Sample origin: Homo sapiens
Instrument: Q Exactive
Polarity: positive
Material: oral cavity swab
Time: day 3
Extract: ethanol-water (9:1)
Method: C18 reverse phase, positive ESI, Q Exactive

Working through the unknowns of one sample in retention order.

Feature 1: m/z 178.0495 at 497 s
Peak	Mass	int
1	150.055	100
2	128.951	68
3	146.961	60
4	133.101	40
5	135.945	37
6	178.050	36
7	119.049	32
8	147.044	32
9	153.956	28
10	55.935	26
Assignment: Tentative composition C9H8NO3+. Much of the strong signal is not assigned to this ion.

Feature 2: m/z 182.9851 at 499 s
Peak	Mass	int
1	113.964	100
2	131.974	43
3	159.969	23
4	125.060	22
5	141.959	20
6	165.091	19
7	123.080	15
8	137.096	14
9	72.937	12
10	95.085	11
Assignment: Likely iron adduct ion: FeC5H7N2O2+. Estimated probability 0.93.

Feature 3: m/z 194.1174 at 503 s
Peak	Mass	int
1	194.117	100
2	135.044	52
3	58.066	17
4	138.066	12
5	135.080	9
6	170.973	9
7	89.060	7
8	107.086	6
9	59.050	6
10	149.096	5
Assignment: Likely formula C11H15NO2 ([M+H]+, ion C11H16NO2+). Estimated probability 0.84.
Annotated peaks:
- m/z 58.066 C3H8N+
- m/z 59.050 C3H7O+
- m/z 107.086 C8H11+ loss of C3H5NO2
- m/z 135.044 C8H7O2+ loss of C3H9N
- m/z 194.117 C11H16NO2+ (precursor)

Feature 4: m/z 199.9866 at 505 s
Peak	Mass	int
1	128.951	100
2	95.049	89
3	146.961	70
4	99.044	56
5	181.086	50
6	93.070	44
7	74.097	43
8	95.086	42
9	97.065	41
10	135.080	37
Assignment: Likely iron adduct ion: FeC5H8N2O3+. Estimated probability 0.95.

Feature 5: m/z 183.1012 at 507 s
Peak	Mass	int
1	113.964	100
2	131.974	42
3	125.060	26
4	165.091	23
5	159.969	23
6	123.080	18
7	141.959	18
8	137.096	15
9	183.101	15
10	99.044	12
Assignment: Likely formula C10H14O3 ([M+H]+, ion C10H15O3+). Much of the strong signal is not assigned to this ion.

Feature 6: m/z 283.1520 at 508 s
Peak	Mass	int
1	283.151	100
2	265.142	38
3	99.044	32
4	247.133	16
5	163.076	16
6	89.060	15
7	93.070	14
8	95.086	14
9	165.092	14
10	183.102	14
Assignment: Losses from the precursor: H2O to 265.142, 2 H2O to 247.133. Ranked ion formulas (unconfirmed): C15H23O5+ (score 0.88, explains 100%). Assuming C15H23O5+: assigned ions: 265.142 C15H21O4+, 247.133 C15H19O3+, 183.102 C10H15O3+, 165.092 C10H13O2+, 163.076 C10H11O2+, 99.044 C5H7O2+, 95.086 C7H11+, 93.070 C7H9+, 89.060 C4H9O2+.

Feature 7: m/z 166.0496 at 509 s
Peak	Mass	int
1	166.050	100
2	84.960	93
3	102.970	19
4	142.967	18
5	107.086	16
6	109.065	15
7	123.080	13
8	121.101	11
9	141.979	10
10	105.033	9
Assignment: Tentative composition C8H8NO3+. The call may need more than this one scan. Much of the strong signal is not assigned to this ion.

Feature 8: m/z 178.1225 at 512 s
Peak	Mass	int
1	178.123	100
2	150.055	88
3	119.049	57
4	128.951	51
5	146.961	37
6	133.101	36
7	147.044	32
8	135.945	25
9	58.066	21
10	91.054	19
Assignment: Likely formula C11H15NO ([M+H]+, ion C11H16NO+). Much of the strong signal is not assigned to this ion.

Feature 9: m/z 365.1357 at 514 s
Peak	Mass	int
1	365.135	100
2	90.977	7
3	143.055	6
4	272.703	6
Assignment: Tentative composition C20H22NaO5+. A better scan would help confirm this.

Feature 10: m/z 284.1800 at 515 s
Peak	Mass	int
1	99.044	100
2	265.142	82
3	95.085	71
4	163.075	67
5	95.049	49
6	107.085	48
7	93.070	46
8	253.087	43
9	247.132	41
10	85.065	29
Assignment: Tentative composition C12H27O7+. What was isolated is the M+1 isotope of that ion. Estimated probability 0.54.

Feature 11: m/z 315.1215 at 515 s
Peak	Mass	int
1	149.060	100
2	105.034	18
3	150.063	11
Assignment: [M+H]+ of C18H18O5, probably Diethylene glycol dibenzoate, O=C(OCCOCCOC(=O)c1ccccc1)c1ccccc1. Estimated probability 0.84.
Annotated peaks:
- m/z 105.034 C7H5O+ benzoyl
- m/z 149.060 C9H9O2+ (*CCOC(=O)c1ccccc1)
Chance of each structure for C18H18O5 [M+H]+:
- 0.84 Diethylene glycol dibenzoate, O=C(OCCOCCOC(=O)c1ccccc1)c1ccccc1
- 0.16 other

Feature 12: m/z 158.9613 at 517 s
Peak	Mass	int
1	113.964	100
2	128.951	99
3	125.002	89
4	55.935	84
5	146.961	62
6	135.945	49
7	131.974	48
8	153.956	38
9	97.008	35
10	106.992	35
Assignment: Likely inorganic or metal-containing ion. Estimated probability 0.80.

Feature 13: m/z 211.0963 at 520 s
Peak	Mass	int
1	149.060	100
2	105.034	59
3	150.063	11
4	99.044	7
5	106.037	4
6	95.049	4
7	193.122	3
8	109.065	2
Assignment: Tentatively 2-(2-Hydroxyethoxy)ethyl benzoate, O=C(OCCOCCO)c1ccccc1 or a related isomer (C11H14O4, [M+H]+). Estimated probability 0.52.
Annotated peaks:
- m/z 99.044 C5H7O2+
- m/z 105.034 C7H5O+
- m/z 149.060 C9H9O2+ loss of C2H6O2
Chance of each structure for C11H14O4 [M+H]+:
- 0.45 2-(2-Hydroxyethoxy)ethyl benzoate, O=C(OCCOCCO)c1ccccc1
- 0.55 other

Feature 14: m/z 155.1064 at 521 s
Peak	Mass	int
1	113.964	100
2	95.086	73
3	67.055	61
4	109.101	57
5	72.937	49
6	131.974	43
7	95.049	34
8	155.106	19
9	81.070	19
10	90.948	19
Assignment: Ion formula C9H15O2+; adduct and structure open. Estimated probability 1.00.
Annotated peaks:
- m/z 67.055 C5H7+ loss of C4H8O2
- m/z 81.070 C6H9+ loss of C3H6O2
- m/z 95.049 C6H7O+ loss of C3H8O
- m/z 95.086 C7H11+ loss of C2H4O2
- m/z 109.101 C8H13+ loss of CH2O2
- m/z 155.106 C9H15O2+ (precursor)
Chance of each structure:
- 0.05 5-pentyl-3H-furan-2-one, CCCCCC1=CCC(=O)O1 as [M+H]+
- 0.05 4-oxononanoic acid, CCCCCC(=O)CCC(=O)O as [M+H-H2O]+
- 0.90 other

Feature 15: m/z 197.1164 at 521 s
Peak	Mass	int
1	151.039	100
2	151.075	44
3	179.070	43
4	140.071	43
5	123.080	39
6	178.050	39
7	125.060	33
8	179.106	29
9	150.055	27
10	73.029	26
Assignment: Ion formula C11H17O3+; adduct and structure open. Estimated probability 1.00.
Annotated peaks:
- m/z 73.029 C3H5O2+
- m/z 125.060 C7H9O2+ loss of C4H8O
- m/z 151.075 C9H11O2+ loss of C2H6O
- m/z 179.106 C11H15O2+ loss of H2O
Chance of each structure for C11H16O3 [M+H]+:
- 0.14 Loliolide, CC1(C)CC(O)CC2(C)OC(=O)C=C12
- 0.86 other
